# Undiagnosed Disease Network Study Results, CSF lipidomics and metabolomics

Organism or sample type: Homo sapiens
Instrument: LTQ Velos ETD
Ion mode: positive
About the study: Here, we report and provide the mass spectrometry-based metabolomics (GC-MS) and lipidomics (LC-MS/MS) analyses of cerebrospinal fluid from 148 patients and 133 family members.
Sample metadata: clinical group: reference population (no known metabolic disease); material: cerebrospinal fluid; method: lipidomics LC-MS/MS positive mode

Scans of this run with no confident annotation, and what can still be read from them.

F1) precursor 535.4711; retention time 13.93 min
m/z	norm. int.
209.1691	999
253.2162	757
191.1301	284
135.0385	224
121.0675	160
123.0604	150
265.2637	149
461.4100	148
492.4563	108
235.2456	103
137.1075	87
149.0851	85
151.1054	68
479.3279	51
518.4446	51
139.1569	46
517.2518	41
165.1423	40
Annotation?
Composition C34H63O4+; not identified further. A better scan would help confirm this.

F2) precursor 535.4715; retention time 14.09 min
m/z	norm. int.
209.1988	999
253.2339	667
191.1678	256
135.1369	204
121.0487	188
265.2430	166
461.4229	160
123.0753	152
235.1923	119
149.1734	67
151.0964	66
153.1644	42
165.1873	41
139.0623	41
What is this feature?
Composition C34H63O4+; not identified further. A better scan would help confirm this.

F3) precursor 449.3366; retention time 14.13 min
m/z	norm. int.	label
123.1162	999	C9H15+
109.1012	678	C8H13+
149.0229	512	C8H5O3+
137.1323	462	C10H17+
150.0259	455
95.0850	354	C7H11+
171.1897	282
295.6775	268
347.9695	265
200.9504	256
371.3839	246
384.0322	237
436.4860	236
Annotation?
Ion formula probably C26H45N2O4+.

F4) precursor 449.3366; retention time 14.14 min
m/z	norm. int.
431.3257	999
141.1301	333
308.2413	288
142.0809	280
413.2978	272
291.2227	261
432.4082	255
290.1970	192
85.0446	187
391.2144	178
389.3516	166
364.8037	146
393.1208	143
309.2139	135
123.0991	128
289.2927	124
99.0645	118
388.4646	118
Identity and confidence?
Ion formula probably C26H45N2O4+. Some main peaks are unassigned, so the spectrum may be mixed.

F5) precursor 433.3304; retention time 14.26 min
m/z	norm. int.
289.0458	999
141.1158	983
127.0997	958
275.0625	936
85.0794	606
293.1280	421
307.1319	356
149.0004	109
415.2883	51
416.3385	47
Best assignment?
Ion formula probably C27H45O4+. A better scan would help confirm this. Some main peaks are unassigned, so the spectrum may be mixed.

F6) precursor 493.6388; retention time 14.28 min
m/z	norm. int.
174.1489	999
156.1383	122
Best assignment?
By mass alone: 174.1489 C9H20NO2+, 156.1383 C9H18NO+. No formula scored well. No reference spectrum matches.

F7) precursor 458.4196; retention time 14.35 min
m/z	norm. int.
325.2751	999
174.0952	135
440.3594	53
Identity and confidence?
Composition C27H56NO4+; not identified further. A better scan would help confirm this. Some main peaks are unassigned, so the spectrum may be mixed.

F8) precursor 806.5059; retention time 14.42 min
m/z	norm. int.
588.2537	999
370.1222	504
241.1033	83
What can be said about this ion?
Ion formula probably C48H69N3NaO6+. A better scan would help confirm this.

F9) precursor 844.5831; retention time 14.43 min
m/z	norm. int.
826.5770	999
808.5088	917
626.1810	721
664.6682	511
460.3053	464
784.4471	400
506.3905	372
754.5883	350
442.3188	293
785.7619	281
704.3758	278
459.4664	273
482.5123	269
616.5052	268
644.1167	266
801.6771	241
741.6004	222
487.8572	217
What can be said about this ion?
Ion formula probably C49H83NO8P+. A better scan would help confirm this.

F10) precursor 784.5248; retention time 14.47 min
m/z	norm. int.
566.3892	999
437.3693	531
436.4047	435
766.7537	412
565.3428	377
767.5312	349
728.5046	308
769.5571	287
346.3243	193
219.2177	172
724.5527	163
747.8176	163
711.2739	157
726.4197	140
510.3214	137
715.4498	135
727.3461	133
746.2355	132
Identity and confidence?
Ion formula probably C48H70N3O6+. This ion alone may not settle the call.

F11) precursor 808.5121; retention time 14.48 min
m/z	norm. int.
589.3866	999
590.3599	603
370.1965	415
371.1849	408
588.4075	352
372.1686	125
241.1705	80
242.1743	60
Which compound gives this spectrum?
Ion formula probably C48H69N3NaO6+. What was isolated is the M+2 isotope of that ion.

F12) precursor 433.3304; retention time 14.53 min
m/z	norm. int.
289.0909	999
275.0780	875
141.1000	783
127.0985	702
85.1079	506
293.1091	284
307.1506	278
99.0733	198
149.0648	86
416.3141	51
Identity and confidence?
Ion formula probably C27H45O4+. A better scan would help confirm this. Some main peaks are unassigned, so the spectrum may be mixed.

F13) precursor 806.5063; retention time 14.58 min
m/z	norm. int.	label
806.5084	999	C48H69N3NaO6+ precursor
370.1736	215	C18H25N3NaO4+
588.3408	155
152.0068	52	C3H3N3NaO3+
219.1744	45	C15H23O+
241.1565	42	C15H22NaO+
Identity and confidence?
Tentatively CC(C)Cc1cc(Cn2c(=O)n(Cc3cc(CC(C)C)c(O)c(C(C)(C)C)c3)c(=O)n(Cc3cc(CC(C)C)c(O)c(C(C)(C)C)c3)c2=O)cc(C(C)(C)C)c1O or a related isomer (C48H69N3O6, [M+Na]+). Class: Benzene and substituted derivatives.
Chance of each structure for C48H69N3O6 [M+Na]+: Irganox 3114, CC(C)(C)c1cc(Cn2c(=O)n(Cc3cc(C(C)(C)C)c(O)c(C(C)(C)C)c3)c(=O)n(Cc3cc(C(C)(C)C)c(O)c(C(C)(C)C)c3)c2=O)cc(C(C)(C)C)c1O, p=0.30; CC(C)Cc1cc(Cn2c(=O)n(Cc3cc(CC(C)C)c(O)c(C(C)(C)C)c3)c(=O)n(Cc3cc(CC(C)C)c(O)c(C(C)(C)C)c3)c2=O)cc(C(C)(C)C)c1O, p=0.03; none of these, p=0.67

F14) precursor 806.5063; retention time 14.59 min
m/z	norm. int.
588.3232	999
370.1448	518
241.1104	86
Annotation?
Ion formula probably C48H69N3NaO6+. A better scan would help confirm this.

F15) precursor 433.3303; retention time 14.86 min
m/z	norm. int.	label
149.0233	999	C8H5O3+
195.0417	213
98.9838	51
Best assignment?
Ion formula probably C27H45O4+. Class: Benzene and substituted derivatives.

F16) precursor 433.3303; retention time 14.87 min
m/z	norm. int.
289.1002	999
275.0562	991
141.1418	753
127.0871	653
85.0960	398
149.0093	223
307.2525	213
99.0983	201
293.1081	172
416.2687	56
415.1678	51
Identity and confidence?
Ion formula probably C27H45O4+. A better scan would help confirm this. Some main peaks are unassigned, so the spectrum may be mixed.

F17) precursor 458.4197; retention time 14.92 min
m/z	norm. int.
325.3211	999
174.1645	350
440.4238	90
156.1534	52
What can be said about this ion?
Ion formula probably C27H56NO4+. A better scan would help confirm this.

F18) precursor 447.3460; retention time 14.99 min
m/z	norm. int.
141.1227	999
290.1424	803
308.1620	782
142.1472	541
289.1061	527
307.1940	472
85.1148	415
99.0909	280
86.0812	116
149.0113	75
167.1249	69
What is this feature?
Ion formula probably C28H47O4+. A better scan would help confirm this. Some main peaks are unassigned, so the spectrum may be mixed.

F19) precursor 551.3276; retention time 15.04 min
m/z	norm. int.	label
439.2028	999	C26H32O4P+
383.1406	299	C22H24O4P+
495.2657	166	C30H40O4P+ (loss of C4H8)
Which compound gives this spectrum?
Tentatively bis(2,4-ditert-butylphenyl) phenyl phosphate, CC(C)(C)c1ccc(OP(=O)(Oc2ccccc2)Oc2ccc(C(C)(C)C)cc2C(C)(C)C)c(C(C)(C)C)c1 (C34H47O4P, [M+H]+). Class: Organic phosphoric acids and derivatives.
Chance of each structure for C34H47O4P [M+H]+: bis(2,4-ditert-butylphenyl) phenyl phosphate, CC(C)(C)c1ccc(OP(=O)(Oc2ccccc2)Oc2ccc(C(C)(C)C)cc2C(C)(C)C)c(C(C)(C)C)c1, p=0.55; none of these, p=0.45

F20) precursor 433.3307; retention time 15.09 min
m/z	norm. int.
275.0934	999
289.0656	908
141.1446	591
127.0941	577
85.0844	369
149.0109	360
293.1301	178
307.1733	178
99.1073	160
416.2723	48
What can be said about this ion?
Ion formula probably C27H45O4+. A better scan would help confirm this. Some main peaks are unassigned, so the spectrum may be mixed.

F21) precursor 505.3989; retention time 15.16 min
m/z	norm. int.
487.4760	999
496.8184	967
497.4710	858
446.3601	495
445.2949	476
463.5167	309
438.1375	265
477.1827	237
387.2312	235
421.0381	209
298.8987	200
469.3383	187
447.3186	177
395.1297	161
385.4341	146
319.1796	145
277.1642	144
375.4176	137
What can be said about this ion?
Ion formula probably C30H53N2O4+. A better scan would help confirm this. Some main peaks are unassigned, so the spectrum may be mixed.

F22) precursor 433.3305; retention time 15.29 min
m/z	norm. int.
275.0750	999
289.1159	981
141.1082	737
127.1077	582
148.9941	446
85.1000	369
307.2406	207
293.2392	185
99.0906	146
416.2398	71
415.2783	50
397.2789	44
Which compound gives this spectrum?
Ion formula probably C27H45O4+. A better scan would help confirm this. Some main peaks are unassigned, so the spectrum may be mixed.

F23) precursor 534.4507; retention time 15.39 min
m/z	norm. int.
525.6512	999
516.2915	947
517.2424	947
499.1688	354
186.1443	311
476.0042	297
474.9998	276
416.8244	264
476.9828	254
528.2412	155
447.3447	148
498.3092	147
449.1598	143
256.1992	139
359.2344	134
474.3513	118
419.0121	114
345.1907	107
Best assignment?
Ion formula probably C33H60NO4+. A better scan would help confirm this. Some main peaks are unassigned, so the spectrum may be mixed.

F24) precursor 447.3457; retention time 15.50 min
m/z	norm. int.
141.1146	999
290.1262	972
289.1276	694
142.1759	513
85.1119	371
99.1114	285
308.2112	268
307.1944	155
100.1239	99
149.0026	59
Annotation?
Ion formula probably C28H47O4+. A better scan would help confirm this. Some main peaks are unassigned, so the spectrum may be mixed.

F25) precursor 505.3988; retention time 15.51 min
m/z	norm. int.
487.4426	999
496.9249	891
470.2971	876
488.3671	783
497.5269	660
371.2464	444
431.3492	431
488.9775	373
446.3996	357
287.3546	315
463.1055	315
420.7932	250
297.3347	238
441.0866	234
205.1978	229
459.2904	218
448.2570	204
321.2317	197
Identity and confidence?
Ion formula probably C30H53N2O4+. A better scan would help confirm this. Some main peaks are unassigned, so the spectrum may be mixed.
